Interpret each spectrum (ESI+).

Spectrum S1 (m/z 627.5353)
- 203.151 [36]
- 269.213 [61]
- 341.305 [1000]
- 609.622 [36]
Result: Tentative composition C41H71O4+. Eluted at 1278 s.
Peaks:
341.305 C21H41O3+

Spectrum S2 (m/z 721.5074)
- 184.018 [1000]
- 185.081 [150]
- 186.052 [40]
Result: Tentative composition C38H73O12+. This scan alone may not settle the call. Much of the strong signal is not assigned to this ion. Eluted at 1282 s.

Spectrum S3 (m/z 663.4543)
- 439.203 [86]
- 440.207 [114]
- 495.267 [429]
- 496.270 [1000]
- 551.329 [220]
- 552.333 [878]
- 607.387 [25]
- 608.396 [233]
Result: Likely Tris(2,4-di-tert-butylphenyl)phosphate, CC(C)(C)c1ccc(OP(=O)(Oc2ccc(C(C)(C)C)cc2C(C)(C)C)Oc2ccc(C(C)(C)C)cc2C(C)(C)C)c(C(C)(C)C)c1 (C42H63O4P, [M+H]+). Eluted at 1282 s.

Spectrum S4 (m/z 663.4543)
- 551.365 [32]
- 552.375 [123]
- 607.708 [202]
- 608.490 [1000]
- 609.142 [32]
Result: Ion formula C42H64O4P+; adduct and structure open. This scan alone may not settle the call. Much of the strong signal is not assigned to this ion. Eluted at 1282 s.

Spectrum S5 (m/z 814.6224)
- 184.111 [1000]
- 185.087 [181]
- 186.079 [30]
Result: Tentatively the lipid PC 38:3 (C46H86NO8P, [M+H]+). What was isolated is the M+2 isotope of that ion. (p = 0.53). Eluted at 1290 s.

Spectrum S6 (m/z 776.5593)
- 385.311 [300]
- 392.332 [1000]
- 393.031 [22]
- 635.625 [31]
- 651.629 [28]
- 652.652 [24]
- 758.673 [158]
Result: Tentative composition C45H79NO7P+. (p = 0.59). Eluted at 1294 s.
Peaks:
385.311 C26H41O2+
392.332 C28H42N+

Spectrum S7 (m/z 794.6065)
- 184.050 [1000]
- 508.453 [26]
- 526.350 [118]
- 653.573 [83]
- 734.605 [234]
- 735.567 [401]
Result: Tentative composition C46H85NO7P+. This scan alone may not settle the call. (p = 0.79). Eluted at 1300 s.
Peaks:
735.567 C44H80O6P+ (C2H5NO lost)

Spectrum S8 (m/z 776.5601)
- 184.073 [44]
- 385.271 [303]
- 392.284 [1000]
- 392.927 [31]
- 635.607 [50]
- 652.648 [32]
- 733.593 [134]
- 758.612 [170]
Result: Tentative composition C45H79NO7P+. (p = 0.88). Eluted at 1304 s.
Peaks:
385.271 C18H42O6P+

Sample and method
Organism: Homo sapiens
MS platform: LTQ Velos ETD
Sample: method: LC-MS/MS lipidomics positive mode; clinical group: undiagnosed disease network participant (proband or relative); material: blood plasma
Study: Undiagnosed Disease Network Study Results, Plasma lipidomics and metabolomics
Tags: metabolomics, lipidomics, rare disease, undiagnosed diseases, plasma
